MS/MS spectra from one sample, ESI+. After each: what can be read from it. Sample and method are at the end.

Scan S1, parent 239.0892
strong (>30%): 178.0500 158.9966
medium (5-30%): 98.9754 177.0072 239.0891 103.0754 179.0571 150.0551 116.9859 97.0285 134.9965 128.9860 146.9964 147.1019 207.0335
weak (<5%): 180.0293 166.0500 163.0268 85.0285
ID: Composition C10H16NaO5+; not identified further. This ion alone may not settle the call. Some main peaks are unassigned, so the spectrum may be mixed. Elutes at 2.3 min.

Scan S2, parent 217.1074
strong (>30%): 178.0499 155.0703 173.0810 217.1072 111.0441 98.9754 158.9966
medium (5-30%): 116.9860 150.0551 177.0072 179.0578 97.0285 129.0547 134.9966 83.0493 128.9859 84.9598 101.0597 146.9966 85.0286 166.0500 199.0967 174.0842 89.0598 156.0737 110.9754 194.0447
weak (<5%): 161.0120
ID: Composition C10H17O5+; not identified further. This ion alone may not settle the call. Some main peaks are unassigned, so the spectrum may be mixed. Elutes at 2.3 min.

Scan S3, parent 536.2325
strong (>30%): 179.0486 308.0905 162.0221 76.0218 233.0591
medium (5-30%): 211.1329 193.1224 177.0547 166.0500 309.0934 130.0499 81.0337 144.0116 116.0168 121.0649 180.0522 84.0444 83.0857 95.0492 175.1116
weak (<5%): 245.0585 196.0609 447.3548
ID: Ranked ion formulas (unconfirmed): C28H39KN3O3S+ (100% of fragment height). If right, neutral C28H39N3O3S, [M+K]+. Assuming C28H39KN3O3S+: assigned ions: 233.0591 C16H9O2+, 211.1329 C12H19O3+, 193.1224 C12H17O2+, 177.0547 C10H9O3+, 175.1116 C12H15O+, 166.0500 C8H8NO3+, 162.0221 C5H8NO3S+, 144.0116 C5H6NO2S+, 130.0499 C5H8NO3+, 121.0649 C8H9O+, 116.0168 C4H6NOS+, 95.0492 C6H7O+, 84.0444 C4H6NO+, 83.0857 C6H11+, 81.0337 C5H5O+, 76.0218 C2H6NS+. Elutes at 2.3 min.

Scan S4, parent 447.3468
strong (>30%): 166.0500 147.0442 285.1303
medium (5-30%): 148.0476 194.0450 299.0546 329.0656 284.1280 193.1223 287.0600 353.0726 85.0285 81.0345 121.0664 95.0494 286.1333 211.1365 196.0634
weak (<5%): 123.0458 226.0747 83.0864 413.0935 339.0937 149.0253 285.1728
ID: Ion C28H47O4+, likely [M+H]+ of C28H46O4; structure open. Some main peaks are unassigned, so the spectrum may be mixed. Elutes at 2.4 min.

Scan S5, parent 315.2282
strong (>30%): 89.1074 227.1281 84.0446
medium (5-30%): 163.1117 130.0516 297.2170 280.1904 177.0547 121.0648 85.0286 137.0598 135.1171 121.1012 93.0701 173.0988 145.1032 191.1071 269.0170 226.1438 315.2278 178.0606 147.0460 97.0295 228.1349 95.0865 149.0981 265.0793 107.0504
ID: Best ion formula, uncertain: C16H31N2O4+. Confidence 0.63. Elutes at 2.3 min.
Peak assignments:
- 315.2278: precursor
- 297.2170: C16H29N2O3+ loss of H2O
- 280.1904: C16H26NO3+ loss of H2O + NH3
- 227.1281: C12H19O4+ loss of C4H12N2
- 226.1438: C12H20NO3+ loss of C4H11NO
- 163.1117: C11H15O+ loss of C5H16N2O3
- 137.0598: C8H9O2+ loss of C8H22N2O2
- 135.1171: C10H15+ loss of C6H16N2O4
- 130.0516: C8H6N2+•
- 121.0648: C8H9O+ loss of C8H22N2O3
- 95.0865: C7H11+
- 93.0701: C7H9+
- 89.1074: C4H13N2+
- 85.0286: C4H5O2+
- 84.0446: C4H6NO+

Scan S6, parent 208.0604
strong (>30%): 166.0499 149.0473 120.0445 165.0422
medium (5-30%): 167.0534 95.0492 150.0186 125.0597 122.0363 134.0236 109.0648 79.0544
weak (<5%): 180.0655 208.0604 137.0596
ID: Best ion formula, uncertain: C10H10NO4+. Confidence 0.81. Elutes at 2.4 min.
Peak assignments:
- 208.0604: precursor
- 180.0655: C9H10NO3+ loss of CO
- 166.0499: C8H8NO3+ loss of C2H2O
- 165.0422: C8H7NO3+•
- 150.0186: C7H4NO3+ loss of C3H6O
- 149.0473: C8H7NO2+•
- 137.0596: C8H9O2+ loss of C2HNO2
- 134.0236: C7H4NO2+ loss of C3H6O2
- 125.0597: C7H9O2+ loss of C3HNO2
- 120.0445: C7H6NO+ loss of C3H4O3
- 109.0648: C7H9O+ loss of C3HNO3
- 95.0492: C6H7O+ loss of C4H3NO3
- 79.0544: C6H7+ loss of C4H3NO4

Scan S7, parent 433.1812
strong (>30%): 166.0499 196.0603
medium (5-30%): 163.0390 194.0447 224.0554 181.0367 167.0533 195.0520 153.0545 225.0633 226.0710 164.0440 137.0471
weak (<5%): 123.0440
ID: Ion C18H29N2O10+, likely [M+NH4]+ of C18H25NO10; structure open. Confidence 0.81. Elutes at 2.4 min.
Peak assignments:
- 226.0710: C10H12NO5+
- 224.0554: C10H10NO5+
- 196.0603: C9H10NO4+
- 194.0447: C9H8NO4+
- 181.0367: C8H7NO4+•
- 166.0499: C8H8NO3+
- 163.0390: C9H7O3+
- 153.0545: C8H9O3+
- 123.0440: C7H7O2+

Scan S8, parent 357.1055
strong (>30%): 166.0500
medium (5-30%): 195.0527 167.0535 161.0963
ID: Best ion formula, uncertain: C18H17N2O6+. This scan alone may not settle the call. Confidence 0.50. Elutes at 2.4 min.
Peak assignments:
- 195.0527: C9H9NO4+•
- 166.0500: C8H8NO3+ loss of C10H9NO3
- 161.0963: C11H13O+ loss of C7H4N2O5

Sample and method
Species: Zea mays with Bacillus subtilis
Mass spectrometer: Q-Exactive
Preparation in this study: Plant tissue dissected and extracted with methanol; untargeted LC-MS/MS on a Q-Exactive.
Material: corn plant tissue
Extract: methanol
Treatment: Bacillus subtilis inoculation
Title: Corn-Bacillus Interaction V
MassIVE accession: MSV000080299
